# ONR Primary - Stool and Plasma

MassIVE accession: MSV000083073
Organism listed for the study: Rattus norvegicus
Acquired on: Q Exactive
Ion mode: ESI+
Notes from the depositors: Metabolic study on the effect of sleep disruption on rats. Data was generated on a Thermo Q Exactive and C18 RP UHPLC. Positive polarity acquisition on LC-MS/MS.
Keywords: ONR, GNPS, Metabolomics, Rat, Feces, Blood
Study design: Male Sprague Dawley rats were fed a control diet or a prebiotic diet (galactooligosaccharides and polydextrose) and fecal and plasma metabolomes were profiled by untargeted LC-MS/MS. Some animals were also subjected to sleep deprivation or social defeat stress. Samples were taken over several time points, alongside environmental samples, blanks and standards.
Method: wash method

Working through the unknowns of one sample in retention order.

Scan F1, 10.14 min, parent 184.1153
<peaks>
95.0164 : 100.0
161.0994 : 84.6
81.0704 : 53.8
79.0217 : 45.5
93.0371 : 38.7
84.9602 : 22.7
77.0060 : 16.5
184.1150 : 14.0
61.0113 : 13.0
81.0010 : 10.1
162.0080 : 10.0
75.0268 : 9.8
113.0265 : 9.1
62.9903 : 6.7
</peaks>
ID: Formula: undetermined. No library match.

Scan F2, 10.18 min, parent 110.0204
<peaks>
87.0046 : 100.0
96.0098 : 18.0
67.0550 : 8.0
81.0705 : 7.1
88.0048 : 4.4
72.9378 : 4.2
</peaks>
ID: Formula: undetermined. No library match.

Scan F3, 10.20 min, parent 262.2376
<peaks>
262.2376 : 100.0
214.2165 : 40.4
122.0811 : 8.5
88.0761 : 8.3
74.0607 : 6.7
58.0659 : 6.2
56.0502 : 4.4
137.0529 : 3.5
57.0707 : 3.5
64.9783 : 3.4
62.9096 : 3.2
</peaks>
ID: Tentatively N,N-bis(2-hydroxyethyl)decan-1-amine oxide, CCCCCCCCCC[N+]([O-])(CCO)CCO or a related isomer (C14H31NO3, [M+H]+).
Fragment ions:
- 262.2376 precursor
- 214.2165 C13H28NO+ loss of CH4O2
- 122.0811 C4H12NO3+
- 88.0761 C4H10NO+
- 74.0607 C3H8NO+
- 58.0659 C3H8N+
- 57.0707 C4H9+
- 56.0502 C3H6N+
Ranked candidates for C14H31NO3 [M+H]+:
- N,N-bis(2-hydroxyethyl)decan-1-amine oxide, CCCCCCCCCC[N+]([O-])(CCO)CCO, p=0.41
- something else, p=0.59

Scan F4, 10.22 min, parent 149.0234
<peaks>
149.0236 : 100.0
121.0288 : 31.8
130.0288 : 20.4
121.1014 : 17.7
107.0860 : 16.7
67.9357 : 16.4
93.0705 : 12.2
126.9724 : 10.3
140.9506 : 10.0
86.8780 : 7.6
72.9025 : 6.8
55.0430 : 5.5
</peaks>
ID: Best ion formula, uncertain: C8H5O3+.

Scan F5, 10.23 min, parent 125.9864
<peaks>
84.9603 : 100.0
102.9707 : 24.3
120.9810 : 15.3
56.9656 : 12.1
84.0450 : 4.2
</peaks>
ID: Reads as calcium adduct ion (CaC3H4NO2+).

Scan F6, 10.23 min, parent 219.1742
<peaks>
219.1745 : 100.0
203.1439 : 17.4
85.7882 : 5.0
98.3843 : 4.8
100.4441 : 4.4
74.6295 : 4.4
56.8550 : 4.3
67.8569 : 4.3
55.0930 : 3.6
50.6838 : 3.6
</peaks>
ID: Composition C15H23O+; not identified further. This scan alone may not settle the call.

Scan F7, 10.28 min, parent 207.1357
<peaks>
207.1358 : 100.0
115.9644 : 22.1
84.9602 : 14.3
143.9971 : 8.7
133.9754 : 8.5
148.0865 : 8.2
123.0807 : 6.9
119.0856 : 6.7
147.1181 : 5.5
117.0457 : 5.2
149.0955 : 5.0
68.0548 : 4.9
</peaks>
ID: Formula: undetermined. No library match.

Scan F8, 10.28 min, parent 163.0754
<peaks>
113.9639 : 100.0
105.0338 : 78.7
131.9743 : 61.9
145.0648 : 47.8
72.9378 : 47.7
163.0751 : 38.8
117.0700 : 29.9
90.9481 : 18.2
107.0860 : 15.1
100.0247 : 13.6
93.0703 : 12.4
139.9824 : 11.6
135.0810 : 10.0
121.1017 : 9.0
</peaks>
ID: Best ion formula, uncertain: C10H11O2+.

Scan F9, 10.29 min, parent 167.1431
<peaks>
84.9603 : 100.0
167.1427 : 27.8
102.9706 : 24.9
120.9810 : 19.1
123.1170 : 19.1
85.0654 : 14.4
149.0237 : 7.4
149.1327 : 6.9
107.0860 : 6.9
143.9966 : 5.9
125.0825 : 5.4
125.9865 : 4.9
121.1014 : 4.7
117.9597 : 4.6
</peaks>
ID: Best ion formula, uncertain: C11H19O+. This scan alone may not settle the call. Much of the strong signal is not assigned to this ion.

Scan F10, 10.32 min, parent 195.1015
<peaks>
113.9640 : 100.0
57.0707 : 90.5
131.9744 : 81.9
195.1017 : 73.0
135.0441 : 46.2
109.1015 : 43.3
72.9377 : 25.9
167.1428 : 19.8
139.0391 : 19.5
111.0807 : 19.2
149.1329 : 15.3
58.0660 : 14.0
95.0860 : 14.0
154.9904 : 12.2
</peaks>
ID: Ion C11H15O3+, likely [M+H]+ of C11H14O3; structure open.

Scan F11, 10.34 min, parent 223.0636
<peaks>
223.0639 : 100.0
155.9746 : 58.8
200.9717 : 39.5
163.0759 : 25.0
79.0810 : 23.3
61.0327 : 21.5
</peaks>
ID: Likely inorganic or metal-containing ion. This scan alone may not settle the call.

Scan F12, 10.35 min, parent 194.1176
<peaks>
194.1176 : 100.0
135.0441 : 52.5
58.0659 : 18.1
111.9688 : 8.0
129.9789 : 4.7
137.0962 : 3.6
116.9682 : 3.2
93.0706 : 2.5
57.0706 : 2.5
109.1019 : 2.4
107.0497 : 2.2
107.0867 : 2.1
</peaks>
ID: Tentatively (4-carboxyphenyl)methyl-trimethylazanium, C[N+](C)(C)Cc1ccc(C(=O)O)cc1 or a related isomer (C11H16NO2, [M]+).
Fragment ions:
- 194.1176 precursor
- 137.0962 C9H13O+ loss of C2H3NO
- 135.0441 C8H7O2+ loss of C3H9N
- 109.1019 C8H13+ loss of C3H3NO2
- 107.0867 C8H11+ loss of C3H5NO2
- 107.0497 C7H7O+ loss of C4H9NO
- 93.0706 C7H9+
- 58.0659 C3H8N+
- 57.0706 C4H9+
Ranked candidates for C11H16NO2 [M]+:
- (4-carboxyphenyl)methyl-trimethylazanium, C[N+](C)(C)Cc1ccc(C(=O)O)cc1, p=0.35
- (3-carboxyphenyl)methyl-trimethylazanium, C[N+](C)(C)Cc1cccc(C(=O)O)c1, p=0.06
- something else, p=0.59

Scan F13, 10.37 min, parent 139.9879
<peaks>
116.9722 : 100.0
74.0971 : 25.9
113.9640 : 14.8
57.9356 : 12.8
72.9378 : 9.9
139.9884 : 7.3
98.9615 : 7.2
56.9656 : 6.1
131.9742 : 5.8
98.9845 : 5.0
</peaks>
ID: Likely inorganic or metal-containing ion.

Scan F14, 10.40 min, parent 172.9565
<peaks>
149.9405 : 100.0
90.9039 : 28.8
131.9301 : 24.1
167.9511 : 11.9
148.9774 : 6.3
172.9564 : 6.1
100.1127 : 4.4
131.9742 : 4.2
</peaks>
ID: Likely inorganic or metal-containing ion.

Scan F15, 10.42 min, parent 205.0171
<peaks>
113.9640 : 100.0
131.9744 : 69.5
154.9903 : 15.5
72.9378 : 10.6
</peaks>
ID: Likely inorganic or metal-containing ion.

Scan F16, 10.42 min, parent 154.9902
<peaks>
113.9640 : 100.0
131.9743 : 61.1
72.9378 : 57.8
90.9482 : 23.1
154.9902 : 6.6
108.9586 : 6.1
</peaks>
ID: Likely inorganic or metal-containing ion.

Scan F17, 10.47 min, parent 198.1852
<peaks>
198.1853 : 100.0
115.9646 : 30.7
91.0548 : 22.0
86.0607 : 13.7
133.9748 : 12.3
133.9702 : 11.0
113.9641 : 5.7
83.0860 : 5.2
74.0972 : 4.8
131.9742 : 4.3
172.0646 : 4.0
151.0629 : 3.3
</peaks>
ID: Ion C12H24NO+, likely [M+H]+ of C12H23NO; structure open.

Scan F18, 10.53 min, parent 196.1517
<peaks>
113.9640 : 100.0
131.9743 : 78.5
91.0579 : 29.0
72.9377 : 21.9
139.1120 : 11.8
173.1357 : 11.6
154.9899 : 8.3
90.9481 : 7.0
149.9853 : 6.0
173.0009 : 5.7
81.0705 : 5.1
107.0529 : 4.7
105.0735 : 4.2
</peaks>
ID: Formula: undetermined. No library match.

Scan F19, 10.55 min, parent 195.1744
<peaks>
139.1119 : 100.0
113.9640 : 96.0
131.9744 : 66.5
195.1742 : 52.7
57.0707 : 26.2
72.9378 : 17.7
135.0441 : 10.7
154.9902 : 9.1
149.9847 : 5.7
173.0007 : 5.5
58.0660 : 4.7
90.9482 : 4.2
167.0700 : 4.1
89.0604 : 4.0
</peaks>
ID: Composition C13H23O+; not identified further. This scan alone may not settle the call.

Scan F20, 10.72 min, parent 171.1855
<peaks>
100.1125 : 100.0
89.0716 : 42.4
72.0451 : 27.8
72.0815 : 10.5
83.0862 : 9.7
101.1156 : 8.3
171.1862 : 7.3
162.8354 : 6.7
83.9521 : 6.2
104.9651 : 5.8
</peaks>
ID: Ion C10H23N2+, likely [M+H]+ of C10H22N2; structure open.
Fragment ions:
- 171.1862 precursor
- 100.1125 C6H14N+ loss of C4H9N
- 83.0862 C6H11+ loss of C4H12N2
- 72.0815 C4H10N+ loss of C6H13N

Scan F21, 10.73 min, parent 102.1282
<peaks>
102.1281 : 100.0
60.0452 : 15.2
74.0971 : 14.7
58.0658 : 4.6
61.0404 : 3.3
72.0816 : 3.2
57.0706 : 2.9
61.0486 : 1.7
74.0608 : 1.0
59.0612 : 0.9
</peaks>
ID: Ion C6H16N+, likely [M+H]+ of C6H15N; structure open. Class: Organonitrogen compounds.
Fragment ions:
- 102.1281 precursor
- 74.0971 C4H12N+ loss of C2H4
- 72.0816 C4H10N+ loss of C2H6
- 58.0658 C3H8N+ loss of C3H8
- 57.0706 C4H9+ loss of C2H7N
Ranked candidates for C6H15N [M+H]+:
- Triethylamine, CCN(CC)CC, p=0.52
- something else, p=0.48

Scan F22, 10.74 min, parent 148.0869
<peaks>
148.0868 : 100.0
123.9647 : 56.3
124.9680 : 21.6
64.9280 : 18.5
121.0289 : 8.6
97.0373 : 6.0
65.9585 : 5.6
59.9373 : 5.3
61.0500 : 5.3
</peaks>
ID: Best ion formula, uncertain: C8H10N3+. This scan alone may not settle the call.

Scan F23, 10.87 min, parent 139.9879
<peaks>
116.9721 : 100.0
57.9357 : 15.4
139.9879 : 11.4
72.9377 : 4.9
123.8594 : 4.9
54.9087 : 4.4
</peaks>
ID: Likely inorganic or metal-containing ion.

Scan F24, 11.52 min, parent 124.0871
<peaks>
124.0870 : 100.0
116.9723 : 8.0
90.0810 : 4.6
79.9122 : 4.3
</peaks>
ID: Best ion formula, uncertain: C6H10N3+.

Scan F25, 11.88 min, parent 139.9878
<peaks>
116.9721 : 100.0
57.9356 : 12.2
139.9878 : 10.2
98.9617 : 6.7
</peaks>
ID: Likely inorganic or metal-containing ion.

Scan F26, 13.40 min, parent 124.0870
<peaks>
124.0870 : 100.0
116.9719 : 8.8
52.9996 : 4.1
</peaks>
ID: Composition C6H10N3+; not identified further. This scan alone may not settle the call.

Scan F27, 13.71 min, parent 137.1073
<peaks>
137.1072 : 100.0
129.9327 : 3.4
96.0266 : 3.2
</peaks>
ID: Composition C8H13N2+; not identified further. This scan alone may not settle the call.

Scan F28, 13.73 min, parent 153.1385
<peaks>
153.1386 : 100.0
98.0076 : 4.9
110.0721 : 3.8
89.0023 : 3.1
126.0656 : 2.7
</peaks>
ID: Best ion formula, uncertain: C9H17N2+. This scan alone may not settle the call.

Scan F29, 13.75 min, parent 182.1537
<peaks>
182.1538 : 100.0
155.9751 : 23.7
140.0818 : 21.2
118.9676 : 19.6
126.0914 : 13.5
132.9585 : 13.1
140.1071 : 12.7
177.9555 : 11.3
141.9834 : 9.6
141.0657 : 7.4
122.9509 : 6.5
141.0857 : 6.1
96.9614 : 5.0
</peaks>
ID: Best ion formula, uncertain: C11H20NO+. This scan alone may not settle the call.
